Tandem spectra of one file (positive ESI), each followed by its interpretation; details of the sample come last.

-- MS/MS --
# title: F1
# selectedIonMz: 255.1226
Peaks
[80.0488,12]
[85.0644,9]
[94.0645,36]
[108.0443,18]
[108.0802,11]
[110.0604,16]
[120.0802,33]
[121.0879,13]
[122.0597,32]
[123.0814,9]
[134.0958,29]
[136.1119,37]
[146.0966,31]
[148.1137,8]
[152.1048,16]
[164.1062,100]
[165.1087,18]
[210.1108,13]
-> Low-mass fragments fit 164.1062 C10H14NO+, 136.1119 C9H14N+, 134.0958 C9H12N+, 122.0597 C7H8NO+, 120.0802 C8H10N+, 108.0802 C7H10N+, 108.0443 C6H6NO+, 94.0645 C6H8N+, 85.0644 C5H9O+, 80.0488 C5H6N+. Elutes at 149 s.

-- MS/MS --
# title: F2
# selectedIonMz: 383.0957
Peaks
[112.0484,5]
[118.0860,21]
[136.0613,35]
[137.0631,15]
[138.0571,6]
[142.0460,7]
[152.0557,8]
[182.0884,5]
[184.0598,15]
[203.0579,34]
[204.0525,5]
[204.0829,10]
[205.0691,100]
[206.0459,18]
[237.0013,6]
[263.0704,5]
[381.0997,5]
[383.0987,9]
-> Low-mass fragments fit 136.0613 C5H6N5+, 118.0860 C5H12NO2+. Elutes at 15 s.

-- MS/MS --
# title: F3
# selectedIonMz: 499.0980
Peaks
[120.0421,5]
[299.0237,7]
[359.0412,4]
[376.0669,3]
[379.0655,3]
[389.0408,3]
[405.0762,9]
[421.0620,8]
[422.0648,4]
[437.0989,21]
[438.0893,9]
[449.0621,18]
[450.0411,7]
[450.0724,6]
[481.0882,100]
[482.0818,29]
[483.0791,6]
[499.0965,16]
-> Candidate ion formulas, none certain: C21H19ClF3N4O5+ 0.13. Elutes at 140 s.

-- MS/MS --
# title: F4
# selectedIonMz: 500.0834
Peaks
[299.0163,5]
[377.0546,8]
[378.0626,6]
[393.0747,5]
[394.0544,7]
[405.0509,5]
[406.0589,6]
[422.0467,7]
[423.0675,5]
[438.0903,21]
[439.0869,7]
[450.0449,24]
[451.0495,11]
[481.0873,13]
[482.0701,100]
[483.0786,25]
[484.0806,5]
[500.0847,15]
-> Neutral losses: H2O to 482.0701. Candidate ion formulas, none certain: C20H18F3N3O7P+ 0.09. Elutes at 142 s.

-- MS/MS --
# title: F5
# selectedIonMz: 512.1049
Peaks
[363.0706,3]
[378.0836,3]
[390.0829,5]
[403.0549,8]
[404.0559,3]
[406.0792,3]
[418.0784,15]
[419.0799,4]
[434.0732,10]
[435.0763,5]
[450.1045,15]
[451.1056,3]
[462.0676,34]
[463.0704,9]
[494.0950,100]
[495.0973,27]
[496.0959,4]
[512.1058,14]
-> Candidate ion formulas, none certain: C18H26NO14S+ 0.11. Elutes at 148 s.

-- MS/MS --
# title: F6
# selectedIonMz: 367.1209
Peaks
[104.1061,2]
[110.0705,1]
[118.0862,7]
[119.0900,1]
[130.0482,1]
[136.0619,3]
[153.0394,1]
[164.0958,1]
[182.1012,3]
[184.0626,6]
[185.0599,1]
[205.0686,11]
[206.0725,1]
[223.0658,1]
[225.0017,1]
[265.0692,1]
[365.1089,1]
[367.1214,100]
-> The ion at 184.0626 would be the monomer if this is a proton-bound dimer. Neutral losses: C6H10O5 to 205.0686. Low-mass fragments fit 118.0862 C5H12NO2+, 110.0705 C5H8N3+, 104.1061 C5H14NO+. Elutes at 14 s.

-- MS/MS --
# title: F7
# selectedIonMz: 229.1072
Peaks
[83.0483,20] = C5H7O+
[105.0439,8]
[105.0690,10] = C8H9+
[107.0849,8] = C8H11+
[109.0656,15]
[111.0786,7]
[123.0400,6]
[123.0805,15] = C8H11O+
[139.0466,7]
[139.0720,6]
[139.1079,5]
[151.0770,24]
[155.0289,6]
[157.0494,100] = C7H9O4+ (loss of C4H8O)
[163.0768,5]
[193.0863,20]
[211.0613,5]
[229.1085,15] = precursor
-> Likely formula C11H16O5 ([M+H]+, ion C11H17O5+). A better scan would help confirm this. Estimated probability 0.92. Elutes at 154 s.
Structure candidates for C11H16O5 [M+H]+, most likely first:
CCC(C)(O)c1oc(=O)cc(OC)c1CO (in silico) (0.13)
not listed (0.87)

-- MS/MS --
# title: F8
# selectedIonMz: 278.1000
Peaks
[80.0517,3]
[92.0489,36] = C6H6N+
[93.0540,4]
[95.0601,6]
[108.0436,62] = C6H6NO+
[109.0458,4]
[110.0573,4] = C4H9NNaO+
[122.0714,13] = C8H10O+•
[123.0799,4] = C8H11O+
[124.0856,100]
[125.0742,6]
[125.0877,9]
[156.0105,62]
[157.0164,3]
[186.0326,31]
[204.0429,60]
[213.1138,19]
[214.1152,3]
-> Likely formula C12H17NO5 ([M+Na]+, ion C12H17NNaO5+). This ion alone may not settle the call. Estimated probability 0.79. Elutes at 148 s.

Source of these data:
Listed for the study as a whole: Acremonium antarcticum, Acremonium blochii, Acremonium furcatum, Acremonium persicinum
MS platform: impact HD
Preparation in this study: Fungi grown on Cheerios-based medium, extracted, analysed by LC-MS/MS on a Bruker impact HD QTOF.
Sample metadata: method: LC-MS/MS, Bruker impact HD; medium: Cheerios-based medium
Dataset: Metabolomic fungi samples grown on a Cheerios-based medium
